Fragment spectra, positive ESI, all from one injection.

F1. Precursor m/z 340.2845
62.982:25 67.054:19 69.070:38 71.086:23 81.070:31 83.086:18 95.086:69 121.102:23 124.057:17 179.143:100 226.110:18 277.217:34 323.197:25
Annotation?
Tentatively CCCCCc1oc(CCCCCCCCC(=O)O)c(C)c1C or a related isomer (C20H34O3, [M+NH4]+). tR 389 s.
Structure candidates for C20H34O3 [M+NH4]+, most likely first: CCCCCc1oc(CCCCCCCCC(=O)O)c(C)c1C (37%); 9-(5-hexyl-3-methylfuran-2-yl)nonanoic acid, CCCCCCc1cc(C)c(CCCCCCCCC(=O)O)o1 (27%); 9-(5-heptylfuran-2-yl)nonanoic acid, CCCCCCCc1ccc(CCCCCCCCC(=O)O)o1 (3%); none of these (33%)
Assigned peaks: 277.217 C18H29O2+ (loss of C2H9NO); 179.143 C12H19O+; 121.102 C9H13+; 95.086 C7H11+; 83.086 C6H11+; 81.070 C6H9+; 71.086 C5H11+; 69.070 C5H9+; 67.054 C5H7+

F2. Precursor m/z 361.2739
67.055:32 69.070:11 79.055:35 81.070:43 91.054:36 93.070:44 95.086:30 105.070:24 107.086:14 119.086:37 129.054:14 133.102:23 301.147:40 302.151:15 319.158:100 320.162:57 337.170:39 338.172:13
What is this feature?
Composition C23H37O3+; not identified further. tR 349 s.
Structure candidates for C23H36O3 [M+H]+, most likely first: Drostanolone propionate, CCC(=O)OC1CCC2C3CCC4CC(=O)C(C)CC4(C)C3CCC12C (11%); O-Arachidonoyl Glycidol, CCCCCC=CCC=CCC=CCC=CCCCC(=O)OCC1CO1 (5%); none of these (84%)
Assigned peaks: 133.102 C10H13+; 129.054 C6H9O3+; 119.086 C9H11+; 107.086 C8H11+; 105.070 C8H9+; 95.086 C7H11+; 93.070 C7H9+; 91.054 C7H7+; 81.070 C6H9+; 79.055 C6H7+; 69.070 C5H9+; 67.055 C5H7+

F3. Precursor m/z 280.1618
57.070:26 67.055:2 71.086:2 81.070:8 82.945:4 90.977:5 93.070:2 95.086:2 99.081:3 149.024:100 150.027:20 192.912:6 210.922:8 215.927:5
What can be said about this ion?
Tentatively Dibutyl phthalate, CCCCOC(=O)c1ccccc1C(=O)OCCCC or a related isomer (C16H22O4, [M+H]+). The selected precursor is its M+1 isotope peak. tR 402 s.

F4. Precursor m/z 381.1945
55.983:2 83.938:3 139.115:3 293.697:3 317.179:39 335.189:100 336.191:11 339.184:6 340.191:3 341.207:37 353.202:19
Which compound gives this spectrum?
Mass differences fit CH2O2 to 335.189, CH2O2 + H2O to 317.179. tR 380 s.

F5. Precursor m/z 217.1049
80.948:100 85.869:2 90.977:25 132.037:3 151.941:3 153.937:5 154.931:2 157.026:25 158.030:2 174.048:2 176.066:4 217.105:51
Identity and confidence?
Reads as inorganic or metal-containing ion. tR 473 s.

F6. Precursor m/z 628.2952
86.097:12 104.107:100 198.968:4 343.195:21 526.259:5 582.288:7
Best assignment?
By mass alone: 104.107 C5H14NO+, 86.097 C5H12N+. tR 362 s.

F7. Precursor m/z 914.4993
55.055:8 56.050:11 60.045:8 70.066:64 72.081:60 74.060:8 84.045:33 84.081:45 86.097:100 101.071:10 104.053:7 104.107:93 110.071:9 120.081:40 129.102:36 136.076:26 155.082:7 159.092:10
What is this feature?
By mass alone: 159.092 C10H11N2+, 155.082 C7H11N2O2+, 136.076 C8H10NO+, 129.102 C6H13N2O+, 120.081 C8H10N+, 110.071 C5H8N3+, 104.107 C5H14NO+, 101.071 C4H9N2O+, 86.097 C5H12N+, 84.081 C5H10N+, 84.045 C4H6NO+, 74.060 C3H8NO+, 72.081 C4H10N+, 70.066 C4H8N+, 60.045 C2H6NO+, 56.050 C3H6N+, 55.055 C4H7+. tR 361 s.

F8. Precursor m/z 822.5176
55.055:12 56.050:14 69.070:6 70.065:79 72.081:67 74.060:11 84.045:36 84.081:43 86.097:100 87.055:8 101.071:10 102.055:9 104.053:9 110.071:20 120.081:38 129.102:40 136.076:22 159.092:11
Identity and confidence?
By mass alone: 159.092 C10H11N2+, 136.076 C8H10NO+, 129.102 C6H13N2O+, 120.081 C8H10N+, 110.071 C5H8N3+, 102.055 C4H8NO2+, 101.071 C4H9N2O+, 87.055 C3H7N2O+, 86.097 C5H12N+, 84.081 C5H10N+, 84.045 C4H6NO+, 74.060 C3H8NO+, 72.081 C4H10N+, 70.065 C4H8N+, 69.070 C5H9+, 56.050 C3H6N+, 55.055 C4H7+. tR 331 s.

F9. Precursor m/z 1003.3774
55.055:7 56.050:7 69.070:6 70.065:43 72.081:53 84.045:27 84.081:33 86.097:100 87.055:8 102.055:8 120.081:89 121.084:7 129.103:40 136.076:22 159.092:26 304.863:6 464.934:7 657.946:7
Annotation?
By mass alone: 159.092 C10H11N2+, 136.076 C8H10NO+, 129.103 C6H13N2O+, 120.081 C8H10N+, 102.055 C4H8NO2+, 87.055 C3H7N2O+, 86.097 C5H12N+, 84.081 C5H10N+, 84.045 C4H6NO+, 72.081 C4H10N+, 70.065 C4H8N+, 69.070 C5H9+, 56.050 C3H6N+, 55.055 C4H7+. tR 386 s.

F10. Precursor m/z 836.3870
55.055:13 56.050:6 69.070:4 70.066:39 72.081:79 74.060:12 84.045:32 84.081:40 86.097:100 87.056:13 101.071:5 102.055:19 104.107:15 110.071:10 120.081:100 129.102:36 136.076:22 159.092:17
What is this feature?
By mass alone: 159.092 C10H11N2+, 129.102 C6H13N2O+, 120.081 C8H10N+, 110.071 C5H8N3+, 104.107 C5H14NO+, 102.055 C4H8NO2+, 101.071 C4H9N2O+, 87.056 C3H7N2O+, 86.097 C5H12N+, 84.081 C5H10N+, 84.045 C4H6NO+, 74.060 C3H8NO+, 72.081 C4H10N+, 70.066 C4H8N+, 56.050 C3H6N+, 55.055 C4H7+. tR 365 s.

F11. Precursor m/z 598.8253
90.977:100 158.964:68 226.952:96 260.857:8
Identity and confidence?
Reads as inorganic or metal-containing ion. This scan alone may not settle the call. tR 544 s.

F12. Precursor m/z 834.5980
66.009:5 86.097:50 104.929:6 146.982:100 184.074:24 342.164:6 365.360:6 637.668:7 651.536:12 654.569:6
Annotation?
Best ion formula, uncertain: C46H86NNaO8P+. Class: Glycerophospholipids. tR 459 s.
Assigned peaks: 146.982 C2H5NaO4P+; 86.097 C5H12N+

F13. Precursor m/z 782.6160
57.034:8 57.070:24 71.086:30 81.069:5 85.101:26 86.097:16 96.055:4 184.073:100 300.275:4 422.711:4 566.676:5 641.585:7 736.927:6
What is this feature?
By mass alone: 86.097 C5H12N+, 85.101 C6H13+, 71.086 C5H11+, 57.070 C4H9+, 57.034 C3H5O+. tR 549 s.
